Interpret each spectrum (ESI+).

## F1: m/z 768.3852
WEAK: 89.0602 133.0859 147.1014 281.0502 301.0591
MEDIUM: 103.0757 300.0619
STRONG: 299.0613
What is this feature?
Reads as siloxane background ion. Retention 457 s.

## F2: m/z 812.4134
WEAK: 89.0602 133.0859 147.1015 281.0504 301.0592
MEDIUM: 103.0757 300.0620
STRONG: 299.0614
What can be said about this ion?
Reads as siloxane background ion. Retention 454 s.

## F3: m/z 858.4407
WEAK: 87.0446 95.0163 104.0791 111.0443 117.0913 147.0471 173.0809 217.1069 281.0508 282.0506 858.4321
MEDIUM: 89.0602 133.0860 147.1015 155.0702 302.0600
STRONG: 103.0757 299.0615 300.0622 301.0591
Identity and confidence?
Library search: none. Formula: undetermined. Fragments with one fitting formula: 89.0602 C4H9O2+, 87.0446 C4H7O2+. Possible markers: 89.0602 (polyethylene glycol unit). Retention 453 s.

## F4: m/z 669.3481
WEAK: 87.0446 [C4H7O2+] 89.0601 [C4H9O2+] 91.0579 95.0163 104.0788 133.0859 145.0680 147.0471 147.1014 [C7H15O3+] 155.0701 225.0428 359.0285
MEDIUM: 103.0757 [C5H11O2+]
STRONG: 669.3488 [C29H58KO14+ (precursor)]
Annotation?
Best ion formula, uncertain: C29H58KO14+. Retention 457 s.
Ranked candidates for C29H58O14 [M+K]+: 7% COCCOCCOCCOCCOCCOCCOCCOCCOCCOCCOCCOCC(=O)OC(C)(C)C; 7% C=COCCOCCOCCOCCOCCOCCOCCOCCOCCOCCOCCOCCOCCOC; 3% COCCOCCOCCOCCOCCOCCOCCOCCOCCOCCOCCOCCOC(=O)C(C)C; 83% other

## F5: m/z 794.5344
WEAK: 83.0861 [C6H11+] 85.1017 [C6H13+] 131.0703 [C6H11O3+] 155.0701 177.1122 237.0867 247.2054 [C17H27O+] 300.0619 359.2060 485.3471 633.4104 [C35H57N2O8+ loss of C5H15N5O] 634.4143
MEDIUM: 87.0445 [C4H7O2+] 89.0602 121.0649 [C8H9O+] 133.0859 147.1014 [C7H15O3+] 165.0909 [C10H13O2+] 193.0970 [C10H13N2O2+] 291.2314 299.0614
STRONG: 103.0757 [C5H11O2+]
What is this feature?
Best ion formula, uncertain: C40H72N7O9+. This spectrum alone may not be enough to confirm it. Retention 458 s.
Ranked candidates for C40H71N7O9 [M+H]+: 13% Taxlllaid C, CC(C)CCC(=O)NC1C(=O)NC(C)C(=O)NC(CC(C)C)C(=O)NC(CC(C)C)C(=O)NC(CC(C)C)C(=O)NC(CC(C)C)C(=O)NC(C)C(=O)OC1C; 87% other

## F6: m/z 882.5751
WEAK: 147.0809 [C10H11O+] 173.0814 217.1071
MEDIUM: 85.1018 [C6H13+] 87.0446 [C4H7O2+] 121.0650 [C8H9O+] 147.1014 [C7H15O3+] 155.0702 165.0911 [C10H13O2+] 177.1122 [C8H17O4+] 219.0765 237.0868 247.2055 [C17H27O+] 291.2318 [C19H31O2+] 319.1652 573.3990 [C31H57O9+] 722.4660 [C36H68NO13+ loss of C8H16O3]
STRONG: 89.0602 [C4H9O2+] 103.0758 [C5H11O2+] 133.0860 193.0971 721.4625 [C33H69O16+ loss of C11H15N]
Identity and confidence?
Best ion formula, uncertain: C44H84NO16+. Retention 458 s.

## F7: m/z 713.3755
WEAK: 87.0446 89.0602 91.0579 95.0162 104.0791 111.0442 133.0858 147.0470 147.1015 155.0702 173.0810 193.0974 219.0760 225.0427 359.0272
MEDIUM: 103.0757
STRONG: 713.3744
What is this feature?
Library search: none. Formula: undetermined. Fragments with one fitting formula: 89.0602 C4H9O2+, 87.0446 C4H7O2+. Possible markers: 89.0602 (polyethylene glycol unit). Retention 458 s.

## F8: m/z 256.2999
WEAK: 81.0705 83.0861 [C6H11+ loss of C11H27N] 88.0762 95.0860 97.1019 [C7H13+ loss of C10H25N] 102.0917 116.1074 144.1747 [C9H22N+ loss of C8H16] 145.1783 186.2215 [C12H28N+ loss of C5H10]
STRONG: 256.3038 [C17H38N+ (precursor)]
Best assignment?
Ion formula C17H38N+; adduct and structure open. A better scan would help confirm this. Retention 458 s.

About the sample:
Organism or sample type: Homo sapiens
Instrument: Q Exactive
Preparation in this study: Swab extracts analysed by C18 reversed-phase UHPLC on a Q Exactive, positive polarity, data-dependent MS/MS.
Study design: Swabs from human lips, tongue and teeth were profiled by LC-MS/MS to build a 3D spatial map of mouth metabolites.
Method: C18 RP-UHPLC, Q Exactive, positive mode
Material: mouth swab
Project: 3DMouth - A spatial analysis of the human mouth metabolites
